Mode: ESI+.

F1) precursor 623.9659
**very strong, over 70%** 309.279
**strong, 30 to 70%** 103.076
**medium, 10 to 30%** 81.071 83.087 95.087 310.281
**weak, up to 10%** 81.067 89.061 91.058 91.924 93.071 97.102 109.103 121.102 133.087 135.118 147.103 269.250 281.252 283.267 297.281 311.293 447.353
Fragments with one fitting formula: 121.102 C9H13+, 97.102 C7H13+, 95.087 C7H11+, 89.061 C4H9O2+, 83.087 C6H11+, 81.071 C6H9+. RT 10.6 min.

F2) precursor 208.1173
**very strong, over 70%** 114.092 [C6H12NO+] 208.118 [precursor]
**strong, 30 to 70%** 118.086 [C5H12NO2+] 158.118 173.081 193.097
**medium, 10 to 30%** 83.050 [C5H7O+] 100.076 [C5H10NO+] 111.044 [C6H7O2+] 126.022 129.055 [C6H9O3+] 144.102 [C7H14NO2+] 145.110 149.071 155.070 162.112 [C7H16NO3+] 164.092 [C6H14NO4+] 175.087 192.077
**weak, up to 10%** 84.081 [C5H10N+] 88.076 [C4H10NO+] 101.060 [C5H9O2+] 103.076 115.095 116.071 [C5H10NO2+] 130.086 [C6H12NO2+] 146.081 [C6H12NO3+] 148.097 [C6H14NO3+] 156.974 172.952 174.084 174.985 175.051 184.970 190.108 [C8H16NO4+] 202.980
Likely formula C8H17NO5 ([M+H]+, ion C8H18NO5+). RT 0.4 min.

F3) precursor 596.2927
**very strong, over 70%** 155.070 173.081 217.107 [C10H17O5+]
**strong, 30 to 70%** 259.107 433.207 [C20H33O10+]
**medium, 10 to 30%** 111.044 [C6H7O2+] 389.180 [C18H29O9+] 581.270
**weak, up to 10%** 83.050 [C5H7O+] 83.086 [C6H11+] 87.045 [C4H7O2+] 89.060 [C4H9O2+] 101.060 103.076 [C5H11O2+] 114.092 127.076 129.055 [C6H9O3+] 149.071 156.074 158.118 [C8H16NO2+] 174.084 175.050 193.097 199.096 [C10H15O4+] 213.102 218.110 219.077 231.112 261.133 [C12H21O6+] 303.134 345.154 [C16H25O8+] 365.170 390.184 434.209 475.207 [C18H35O14+] 561.254 [C26H41O13+]
Ion formula probably C26H46NO14+. Likely class: Carboxylic acids and derivatives. This scan alone may not settle the call. RT 4.2 min.

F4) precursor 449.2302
**very strong, over 70%** 155.070
**strong, 30 to 70%** 173.081 217.107 433.207
**medium, 10 to 30%** 89.060 [C4H9O2+] 111.044 [C6H7O2+] 132.055 305.147 [C14H22N2NaO4+] 349.137 [C15H22N2NaO6+]
**weak, up to 10%** 83.050 [C5H7O+] 87.045 [C4H7O2+] 101.060 103.076 [C5H11O2+] 114.092 [C6H12NO+] 127.076 [C7H11O2+] 129.055 [C6H9O3+] 133.086 [C6H13O3+] 149.071 [C8H9N2O+] 156.074 158.117 [C8H16NO2+] 193.098 199.097 219.076 233.053 [C9H10N2NaO4+] 261.133 350.141 389.180 434.210
Ion formula probably C21H34N2NaO7+. Another ion of the same compound would help confirm this. RT 4.0 min.

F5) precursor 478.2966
**very strong, over 70%** 337.273 [C21H37O3+]
**strong, 30 to 70%** 103.076 [C5H11O2+]
**medium, 10 to 30%** 81.070 [C6H9+] 95.086 [C7H11+] 155.070 225.043 338.277
**weak, up to 10%** 83.086 [C6H11+] 89.060 [C4H9O2+] 93.071 [C7H9+] 95.016 104.080 107.086 109.101 [C8H13+] 111.046 [C6H7O2+] 119.087 121.101 [C9H13+] 123.117 133.087 135.117 147.047 147.104 [C7H15O3+] 155.011 [C3H8O5P+] 156.074 173.083 216.066 217.111 226.047 227.021 227.043 251.058 263.237 [C18H31O+] 306.278 [C20H36NO+] 433.207 447.355 460.282 [C23H43NO6P+]
Ion formula probably C23H45NO7P+. Likely class: Glycerophospholipids. RT 5.8 min.

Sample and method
Sample origin: Homo sapiens
Acquired on: Q Exactive
Study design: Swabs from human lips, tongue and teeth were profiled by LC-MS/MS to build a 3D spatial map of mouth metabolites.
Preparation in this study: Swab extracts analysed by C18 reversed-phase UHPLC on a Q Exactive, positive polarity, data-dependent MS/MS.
Material: mouth swab
Method: C18 RP-UHPLC, Q Exactive, positive mode
Dataset: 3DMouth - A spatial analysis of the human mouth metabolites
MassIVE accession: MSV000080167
